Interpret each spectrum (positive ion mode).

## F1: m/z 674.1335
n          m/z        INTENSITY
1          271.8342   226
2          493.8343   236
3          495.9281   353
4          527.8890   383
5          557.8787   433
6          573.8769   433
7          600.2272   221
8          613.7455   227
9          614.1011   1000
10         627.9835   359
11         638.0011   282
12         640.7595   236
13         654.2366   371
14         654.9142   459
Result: Likely inorganic or metal-containing ion. (p = 0.65). Observed at 267 s.

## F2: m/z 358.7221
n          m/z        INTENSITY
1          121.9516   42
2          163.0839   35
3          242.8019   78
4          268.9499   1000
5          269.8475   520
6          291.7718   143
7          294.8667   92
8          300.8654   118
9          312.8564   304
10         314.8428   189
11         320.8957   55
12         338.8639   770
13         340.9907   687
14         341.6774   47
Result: Likely inorganic or metal-containing ion. (p = 0.65). Observed at 349 s.

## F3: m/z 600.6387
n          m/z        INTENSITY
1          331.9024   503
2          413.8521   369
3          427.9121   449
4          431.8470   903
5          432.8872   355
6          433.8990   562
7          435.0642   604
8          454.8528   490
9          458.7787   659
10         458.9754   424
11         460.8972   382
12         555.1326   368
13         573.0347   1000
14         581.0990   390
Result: Likely inorganic or metal-containing ion. (p = 0.65). Observed at 405 s.

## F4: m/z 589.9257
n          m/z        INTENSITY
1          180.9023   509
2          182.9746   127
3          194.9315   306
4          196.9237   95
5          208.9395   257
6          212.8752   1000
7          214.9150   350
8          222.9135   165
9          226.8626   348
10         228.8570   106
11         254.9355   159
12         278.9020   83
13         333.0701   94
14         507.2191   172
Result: Likely inorganic or metal-containing ion. (p = 0.65). Observed at 743 s.

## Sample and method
Source: Fungi
Acquired on: amaZon X
Preparation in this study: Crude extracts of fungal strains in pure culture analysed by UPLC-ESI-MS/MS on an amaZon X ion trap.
Method: UPLC-ESI-MS/MS, amaZon X
Material: crude extract of pure fungal culture
Setting: root endosphere isolate
Project: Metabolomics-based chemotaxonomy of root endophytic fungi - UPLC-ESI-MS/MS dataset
Keywords: Endophytes, Fungi
